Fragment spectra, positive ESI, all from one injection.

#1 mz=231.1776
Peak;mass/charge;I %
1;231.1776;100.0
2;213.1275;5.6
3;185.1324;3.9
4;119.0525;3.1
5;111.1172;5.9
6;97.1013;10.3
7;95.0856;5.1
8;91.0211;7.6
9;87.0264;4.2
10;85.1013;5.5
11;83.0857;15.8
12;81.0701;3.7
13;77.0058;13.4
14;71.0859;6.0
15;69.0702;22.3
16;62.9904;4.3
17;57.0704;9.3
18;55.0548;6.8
Ion C13H27OS+, likely [M+H]+ of C13H26OS; structure open. Retention time: 239 s.
Possible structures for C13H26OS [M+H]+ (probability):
- 1-sulfinyltridecane, CCCCCCCCCCCCC=S=O (0.11)
- other (0.89)
Annotated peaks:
- 231.1776 C13H27OS+ precursor
- 119.0525 C5H11OS+
- 111.1172 C8H15+
- 97.1013 C7H13+
- 95.0856 C7H11+
- 91.0211 C3H7OS+
- 87.0264 C4H7S+
- 85.1013 C6H13+
- 83.0857 C6H11+
- 81.0701 C6H9+
- 77.0058 C2H5OS+
- 71.0859 C5H11+
- 69.0702 C5H9+
- 62.9904 CH3OS+
- 57.0704 C4H9+
- 55.0548 C4H7+

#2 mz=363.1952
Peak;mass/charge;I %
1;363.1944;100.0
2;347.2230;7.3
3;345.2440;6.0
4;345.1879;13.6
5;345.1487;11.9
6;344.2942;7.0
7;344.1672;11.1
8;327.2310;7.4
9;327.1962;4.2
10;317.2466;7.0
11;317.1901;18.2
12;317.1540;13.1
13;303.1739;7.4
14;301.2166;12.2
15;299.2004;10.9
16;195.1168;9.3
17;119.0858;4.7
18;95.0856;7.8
Best ion formula, uncertain: C24H27O3+. Retention time: 249 s.

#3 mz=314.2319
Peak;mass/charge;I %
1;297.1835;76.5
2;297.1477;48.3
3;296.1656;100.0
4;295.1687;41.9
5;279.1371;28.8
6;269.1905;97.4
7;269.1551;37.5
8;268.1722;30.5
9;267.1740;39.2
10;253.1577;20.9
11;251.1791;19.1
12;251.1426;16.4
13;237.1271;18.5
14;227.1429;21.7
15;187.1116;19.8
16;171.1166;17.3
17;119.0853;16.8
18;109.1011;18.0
Ion formula C17H32NO4+; adduct and structure open. A better scan would help confirm this. Retention time: 239 s.

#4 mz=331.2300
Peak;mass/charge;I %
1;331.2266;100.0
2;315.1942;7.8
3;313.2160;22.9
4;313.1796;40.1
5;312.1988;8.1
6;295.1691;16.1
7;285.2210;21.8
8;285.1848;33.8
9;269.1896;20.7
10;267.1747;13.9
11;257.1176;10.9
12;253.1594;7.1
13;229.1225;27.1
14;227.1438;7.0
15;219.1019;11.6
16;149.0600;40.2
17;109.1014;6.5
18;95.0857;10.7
By mass alone: 109.1014 C8H13+, 95.0857 C7H11+. No formula scored well. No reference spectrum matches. Retention time: 244 s.

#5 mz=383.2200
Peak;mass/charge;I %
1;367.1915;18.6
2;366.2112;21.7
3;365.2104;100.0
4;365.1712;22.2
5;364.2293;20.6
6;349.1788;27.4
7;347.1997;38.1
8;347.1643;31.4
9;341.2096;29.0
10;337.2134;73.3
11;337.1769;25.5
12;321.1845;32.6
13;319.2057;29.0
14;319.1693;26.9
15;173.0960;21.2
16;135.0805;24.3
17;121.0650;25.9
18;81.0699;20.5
Mass differences fit H2O to 365.2104, 2 H2O to 347.1997, CH2O2 to 337.2134, CH2O2 + H2O to 319.2057. By mass alone: 81.0699 C6H9+. No formula scored well. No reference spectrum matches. Retention time: 247 s.

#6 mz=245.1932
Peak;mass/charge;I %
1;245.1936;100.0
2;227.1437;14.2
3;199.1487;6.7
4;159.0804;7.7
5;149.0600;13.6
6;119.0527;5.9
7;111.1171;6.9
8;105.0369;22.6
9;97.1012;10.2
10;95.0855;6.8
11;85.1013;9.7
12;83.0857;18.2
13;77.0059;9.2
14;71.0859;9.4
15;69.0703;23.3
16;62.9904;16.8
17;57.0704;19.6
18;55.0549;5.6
Ion C14H29OS+, likely [M+H]+ of C14H28OS; structure open. Retention time: 246 s.
Annotated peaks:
- 245.1936 C14H29OS+ precursor
- 119.0527 C5H11OS+
- 111.1171 C8H15+
- 105.0369 C4H9OS+
- 97.1012 C7H13+
- 95.0855 C7H11+
- 85.1013 C6H13+
- 83.0857 C6H11+
- 77.0059 C2H5OS+
- 71.0859 C5H11+
- 69.0703 C5H9+
- 62.9904 CH3OS+
- 57.0704 C4H9+
- 55.0549 C4H7+

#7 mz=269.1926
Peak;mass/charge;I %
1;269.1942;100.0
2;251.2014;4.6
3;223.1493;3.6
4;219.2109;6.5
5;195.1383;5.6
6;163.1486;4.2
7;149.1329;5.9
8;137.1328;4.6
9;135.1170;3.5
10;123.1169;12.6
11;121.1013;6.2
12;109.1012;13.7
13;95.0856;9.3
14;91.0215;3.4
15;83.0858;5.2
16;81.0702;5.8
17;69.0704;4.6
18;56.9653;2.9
By mass alone: 163.1486 C12H19+, 149.1329 C11H17+, 137.1328 C10H17+, 135.1170 C10H15+, 123.1169 C9H15+, 121.1013 C9H13+, 109.1012 C8H13+, 95.0856 C7H11+, 83.0858 C6H11+, 81.0702 C6H9+, 69.0704 C5H9+. Tentative formulas, best first: C16H29OS+ (score 0.12, explains 82%). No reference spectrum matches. Retention time: 248 s.

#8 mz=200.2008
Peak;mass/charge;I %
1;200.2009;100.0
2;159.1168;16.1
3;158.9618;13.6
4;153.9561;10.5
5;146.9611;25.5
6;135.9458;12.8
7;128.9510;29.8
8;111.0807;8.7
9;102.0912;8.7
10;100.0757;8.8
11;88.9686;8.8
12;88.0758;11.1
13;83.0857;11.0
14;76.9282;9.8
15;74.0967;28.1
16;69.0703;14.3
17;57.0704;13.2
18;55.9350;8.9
Ion C12H26NO+, likely [M+H]+ of C12H25NO; structure open. Retention time: 251 s.

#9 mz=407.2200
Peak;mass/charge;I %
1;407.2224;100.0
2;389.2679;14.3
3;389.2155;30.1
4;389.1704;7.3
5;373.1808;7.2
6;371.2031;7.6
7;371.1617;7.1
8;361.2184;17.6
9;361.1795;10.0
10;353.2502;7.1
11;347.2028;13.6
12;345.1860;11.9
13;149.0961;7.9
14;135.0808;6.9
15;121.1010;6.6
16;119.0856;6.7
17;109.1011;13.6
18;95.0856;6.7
Ion formula C24H32NaO4+; adduct and structure open. Another ion of the same compound would help confirm this. Retention time: 249 s.
Annotated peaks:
- 407.2224 C24H32NaO4+ precursor
- 361.1795 C22H26NaO3+
- 347.2028 C24H27O2+
- 149.0961 C10H13O+
- 135.0808 C9H11O+
- 121.1010 C9H13+
- 119.0856 C9H11+
- 109.1011 C8H13+
- 95.0856 C7H11+

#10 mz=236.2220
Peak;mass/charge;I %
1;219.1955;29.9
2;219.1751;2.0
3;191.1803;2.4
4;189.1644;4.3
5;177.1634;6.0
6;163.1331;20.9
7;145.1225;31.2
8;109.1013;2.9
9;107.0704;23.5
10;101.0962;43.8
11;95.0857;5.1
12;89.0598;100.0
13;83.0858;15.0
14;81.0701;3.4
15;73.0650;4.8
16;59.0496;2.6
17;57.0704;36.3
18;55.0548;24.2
Likely 1-[2-(2-butoxyethoxy)ethoxy]butane, CCCCOCCOCCOCCCC (C12H26O3, [M+NH4]+). Class: Organooxygen compounds. Retention time: 245 s.
Possible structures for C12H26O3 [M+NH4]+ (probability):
- 1-[2-(2-butoxyethoxy)ethoxy]butane, CCCCOCCOCCOCCCC (0.76)
- other (0.24)
Annotated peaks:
- 219.1955 C12H27O3+
- 163.1331 C8H19O3+ (piece *OCCOCCOCCCC)
- 107.0704 C4H11O3+
- 101.0962 C6H13O+ (piece *CCOCCCC)
- 95.0857 C7H11+
- 83.0858 C6H11+
- 73.0650 C4H9O+ (piece *OCCCC)
- 57.0704 C4H9+ (piece *CCCC)
- 55.0548 C4H7+

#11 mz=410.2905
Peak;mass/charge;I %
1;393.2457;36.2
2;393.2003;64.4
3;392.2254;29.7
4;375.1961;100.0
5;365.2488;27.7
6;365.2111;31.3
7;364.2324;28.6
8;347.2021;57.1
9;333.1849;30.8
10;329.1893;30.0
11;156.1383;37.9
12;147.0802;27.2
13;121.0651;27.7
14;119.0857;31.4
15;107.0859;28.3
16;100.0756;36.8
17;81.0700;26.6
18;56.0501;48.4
Best ion formula, uncertain: C23H40NO5+. Retention time: 242 s.

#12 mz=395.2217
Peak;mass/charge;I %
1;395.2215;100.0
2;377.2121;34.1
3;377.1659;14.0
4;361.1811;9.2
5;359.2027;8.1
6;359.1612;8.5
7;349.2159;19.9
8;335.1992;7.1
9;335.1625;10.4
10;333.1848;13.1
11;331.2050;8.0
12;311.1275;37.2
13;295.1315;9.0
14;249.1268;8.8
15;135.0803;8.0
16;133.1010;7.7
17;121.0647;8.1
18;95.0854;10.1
Best ion formula, uncertain: C25H31O4+. Retention time: 241 s.
Annotated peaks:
- 395.2215 C25H31O4+ precursor
- 377.2121 C25H29O3+
- 361.1811 C24H25O3+
- 359.2027 C25H27O2+
- 349.2159 C24H29O2+
- 335.1992 C23H27O2+
- 335.1625 C22H23O3+
- 333.1848 C23H25O2+
- 331.2050 C24H27O+
- 311.1275 C19H19O4+
- 295.1315 C19H19O3+
- 249.1268 C18H17O+
- 135.0803 C9H11O+
- 133.1010 C10H13+
- 121.0647 C8H9O+
- 95.0854 C7H11+

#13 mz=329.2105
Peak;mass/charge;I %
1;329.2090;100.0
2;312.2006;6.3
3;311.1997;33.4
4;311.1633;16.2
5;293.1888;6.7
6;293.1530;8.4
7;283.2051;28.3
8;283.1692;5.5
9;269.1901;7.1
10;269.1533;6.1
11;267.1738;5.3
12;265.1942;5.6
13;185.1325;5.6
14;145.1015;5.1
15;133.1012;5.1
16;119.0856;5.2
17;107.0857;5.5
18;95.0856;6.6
Mass differences fit H2O to 311.1997, 2 H2O to 293.1888, CH2O2 to 283.2051, C2H4O2 to 269.1901. By mass alone: 145.1015 C11H13+, 133.1012 C10H13+, 119.0856 C9H11+, 107.0857 C8H11+, 95.0856 C7H11+. No formula scored well. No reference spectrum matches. Retention time: 252 s.

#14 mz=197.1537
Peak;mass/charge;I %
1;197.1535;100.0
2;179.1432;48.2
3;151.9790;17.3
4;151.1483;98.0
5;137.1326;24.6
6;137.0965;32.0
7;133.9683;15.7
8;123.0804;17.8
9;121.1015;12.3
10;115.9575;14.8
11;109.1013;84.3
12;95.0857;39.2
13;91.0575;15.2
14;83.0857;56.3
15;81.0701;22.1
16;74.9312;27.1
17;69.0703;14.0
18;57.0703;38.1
Ion C12H21O2+, likely [M+H]+ of C12H20O2; structure open. Retention time: 250 s.
Annotated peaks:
- 197.1535 C12H21O2+ precursor
- 179.1432 C12H19O+
- 151.1483 C11H19+
- 137.1326 C10H17+
- 137.0965 C9H13O+
- 123.0804 C8H11O+
- 121.1015 C9H13+
- 109.1013 C8H13+
- 95.0857 C7H11+
- 83.0857 C6H11+
- 81.0701 C6H9+
- 69.0703 C5H9+
- 57.0703 C4H9+

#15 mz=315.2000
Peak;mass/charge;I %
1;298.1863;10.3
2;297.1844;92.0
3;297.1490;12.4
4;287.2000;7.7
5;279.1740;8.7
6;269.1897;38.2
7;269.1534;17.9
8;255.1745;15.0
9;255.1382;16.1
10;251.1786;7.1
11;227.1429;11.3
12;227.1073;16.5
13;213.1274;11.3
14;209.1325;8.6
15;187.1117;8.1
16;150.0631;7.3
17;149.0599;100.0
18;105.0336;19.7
Reads as calcium adduct ion (CaC16H34NCl+). Retention time: 242 s.

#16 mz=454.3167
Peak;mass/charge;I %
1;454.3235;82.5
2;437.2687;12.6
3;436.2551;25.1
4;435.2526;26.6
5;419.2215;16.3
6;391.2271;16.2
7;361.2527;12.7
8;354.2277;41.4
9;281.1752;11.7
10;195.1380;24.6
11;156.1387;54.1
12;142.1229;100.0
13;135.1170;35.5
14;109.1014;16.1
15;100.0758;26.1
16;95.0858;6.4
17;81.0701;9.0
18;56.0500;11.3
By mass alone: 156.1387 C9H18NO+, 135.1170 C10H15+, 109.1014 C8H13+, 95.0858 C7H11+, 81.0701 C6H9+, 56.0500 C3H6N+. Tentative formulas, best first: C25H44NO6+ (score 0.23, explains 71%). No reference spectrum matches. Retention time: 249 s.

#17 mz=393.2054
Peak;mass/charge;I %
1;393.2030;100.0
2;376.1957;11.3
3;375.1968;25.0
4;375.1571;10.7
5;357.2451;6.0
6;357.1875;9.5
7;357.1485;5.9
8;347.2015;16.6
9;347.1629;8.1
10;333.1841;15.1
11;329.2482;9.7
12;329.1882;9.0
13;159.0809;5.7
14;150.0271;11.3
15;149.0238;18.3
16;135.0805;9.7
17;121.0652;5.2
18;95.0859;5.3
Mass differences fit CH2O2 to 347.2015, C2H6O to 347.1629, C2H4O2 to 333.1841, CH2O2 + H2O to 329.1882. Tentative formulas, best first: C25H29O4+ (score 0.89, explains 62%). Assuming C25H29O4+: peaks explained: 375.1968 C25H27O3+, 357.1875 C25H25O2+, 347.2015 C24H27O2+, 347.1629 C23H23O3+, 333.1841 C23H25O2+, 159.0809 C11H11O+, 149.0238 C8H5O3+, 135.0805 C9H11O+, 121.0652 C8H9O+, 95.0859 C7H11+. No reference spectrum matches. Retention time: 247 s.

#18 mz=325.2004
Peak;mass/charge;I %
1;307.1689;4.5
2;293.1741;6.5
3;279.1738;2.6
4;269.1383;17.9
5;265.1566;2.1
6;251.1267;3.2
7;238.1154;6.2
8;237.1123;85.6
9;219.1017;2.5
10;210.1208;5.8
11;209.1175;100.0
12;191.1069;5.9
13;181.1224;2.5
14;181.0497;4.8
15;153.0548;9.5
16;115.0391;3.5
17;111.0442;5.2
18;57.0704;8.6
Ion C18H29O5+, likely [M+H]+ of C18H28O5; structure open. Retention time: 251 s.
Annotated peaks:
- 293.1741 C17H25O4+
- 269.1383 C14H21O5+
- 237.1123 C13H17O4+
- 209.1175 C12H17O3+
- 191.1069 C12H15O2+
- 181.0497 C9H9O4+
- 153.0548 C8H9O3+
- 111.0442 C6H7O2+
- 57.0704 C4H9+

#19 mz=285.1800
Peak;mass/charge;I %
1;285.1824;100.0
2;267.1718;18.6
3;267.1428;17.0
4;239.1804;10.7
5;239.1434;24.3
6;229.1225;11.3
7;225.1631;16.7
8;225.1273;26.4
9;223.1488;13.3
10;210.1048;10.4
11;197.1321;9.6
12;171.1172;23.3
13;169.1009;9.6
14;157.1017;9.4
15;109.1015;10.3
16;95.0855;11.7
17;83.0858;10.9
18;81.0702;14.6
By mass alone: 109.1015 C8H13+, 95.0855 C7H11+, 83.0858 C6H11+, 81.0702 C6H9+. No formula scored well. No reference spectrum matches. Retention time: 244 s.

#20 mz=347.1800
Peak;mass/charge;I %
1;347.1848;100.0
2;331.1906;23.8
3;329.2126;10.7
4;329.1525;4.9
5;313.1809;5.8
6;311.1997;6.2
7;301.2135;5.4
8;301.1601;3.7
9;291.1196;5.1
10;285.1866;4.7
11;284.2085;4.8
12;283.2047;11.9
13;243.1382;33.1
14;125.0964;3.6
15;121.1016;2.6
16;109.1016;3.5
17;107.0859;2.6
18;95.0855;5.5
By mass alone: 125.0964 C8H13O+, 121.1016 C9H13+, 109.1016 C8H13+, 107.0859 C8H11+, 95.0855 C7H11+. No formula scored well. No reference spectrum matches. Retention time: 252 s.

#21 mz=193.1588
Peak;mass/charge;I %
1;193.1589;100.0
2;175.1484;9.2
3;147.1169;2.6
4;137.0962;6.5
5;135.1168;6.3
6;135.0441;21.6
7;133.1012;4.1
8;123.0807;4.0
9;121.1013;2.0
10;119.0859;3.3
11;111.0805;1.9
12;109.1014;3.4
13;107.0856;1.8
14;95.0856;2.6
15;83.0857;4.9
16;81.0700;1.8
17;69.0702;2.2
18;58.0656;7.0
Ion C13H21O+, likely [M+H]+ of C13H20O; structure open. Retention time: 243 s.
Annotated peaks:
- 193.1589 C13H21O+ precursor
- 175.1484 C13H19+
- 147.1169 C11H15+
- 137.0962 C9H13O+
- 135.1168 C10H15+
- 133.1012 C10H13+
- 123.0807 C8H11O+
- 121.1013 C9H13+
- 119.0859 C9H11+
- 111.0805 C7H11O+
- 109.1014 C8H13+
- 107.0856 C8H11+
- 95.0856 C7H11+
- 83.0857 C6H11+
- 81.0700 C6H9+
- 69.0702 C5H9+

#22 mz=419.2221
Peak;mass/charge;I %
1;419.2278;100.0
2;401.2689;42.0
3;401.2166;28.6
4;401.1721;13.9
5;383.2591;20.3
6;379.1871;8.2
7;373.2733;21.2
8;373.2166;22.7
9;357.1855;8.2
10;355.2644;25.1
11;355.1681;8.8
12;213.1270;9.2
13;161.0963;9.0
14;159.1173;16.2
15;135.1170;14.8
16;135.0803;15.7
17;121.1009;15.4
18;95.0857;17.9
Mass differences fit CH2O2 to 373.2166. By mass alone: 159.1173 C12H15+, 135.1170 C10H15+, 121.1009 C9H13+, 95.0857 C7H11+. No formula scored well. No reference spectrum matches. Retention time: 250 s.

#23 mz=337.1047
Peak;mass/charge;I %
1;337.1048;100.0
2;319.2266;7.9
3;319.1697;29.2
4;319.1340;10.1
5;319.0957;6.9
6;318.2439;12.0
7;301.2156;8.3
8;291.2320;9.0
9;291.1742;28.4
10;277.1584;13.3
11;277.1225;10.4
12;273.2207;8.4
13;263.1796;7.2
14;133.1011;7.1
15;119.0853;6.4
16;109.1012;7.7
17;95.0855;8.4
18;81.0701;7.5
Best ion formula, uncertain: C18H18NaO5+. A better scan would help confirm this. Retention time: 243 s.

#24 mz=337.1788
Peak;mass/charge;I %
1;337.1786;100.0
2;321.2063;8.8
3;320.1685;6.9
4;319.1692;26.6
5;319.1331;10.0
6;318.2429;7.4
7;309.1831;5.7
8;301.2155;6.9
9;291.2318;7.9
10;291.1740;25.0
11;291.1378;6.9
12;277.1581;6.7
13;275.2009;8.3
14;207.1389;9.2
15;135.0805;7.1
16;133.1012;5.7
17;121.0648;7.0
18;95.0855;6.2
Best ion formula, uncertain: C22H25O3+. Retention time: 242 s.
Annotated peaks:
- 337.1786 C22H25O3+ precursor
- 319.1692 C22H23O2+
- 291.1740 C21H23O+
- 291.1378 C20H19O2+
- 277.1581 C20H21O+
- 207.1389 C13H19O2+
- 135.0805 C9H11O+
- 133.1012 C10H13+
- 121.0648 C8H9O+
- 95.0855 C7H11+

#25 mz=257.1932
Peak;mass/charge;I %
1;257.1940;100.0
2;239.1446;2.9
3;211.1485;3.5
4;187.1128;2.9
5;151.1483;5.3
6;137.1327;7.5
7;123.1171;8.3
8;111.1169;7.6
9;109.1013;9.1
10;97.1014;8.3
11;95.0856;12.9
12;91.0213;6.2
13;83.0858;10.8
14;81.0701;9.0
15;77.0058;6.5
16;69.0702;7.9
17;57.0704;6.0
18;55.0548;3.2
Tentative formulas, best first: C15H29OS+ (score 0.62, explains 86%). Assuming C15H29OS+: fragment formulas: 151.1483 C11H19+, 137.1327 C10H17+, 123.1171 C9H15+, 111.1169 C8H15+, 109.1013 C8H13+, 97.1014 C7H13+, 95.0856 C7H11+, 91.0213 C3H7OS+, 83.0858 C6H11+, 81.0701 C6H9+, 77.0058 C2H5OS+, 69.0702 C5H9+, 57.0704 C4H9+, 55.0548 C4H7+. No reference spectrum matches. Retention time: 246 s.

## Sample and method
Source given for the study: environmental samples
Mass spectrometer: Q Exactive
Preparation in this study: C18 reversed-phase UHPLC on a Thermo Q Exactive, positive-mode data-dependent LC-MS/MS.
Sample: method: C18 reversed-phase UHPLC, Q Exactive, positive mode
Data set: EMP 500 Metabolomics
Repository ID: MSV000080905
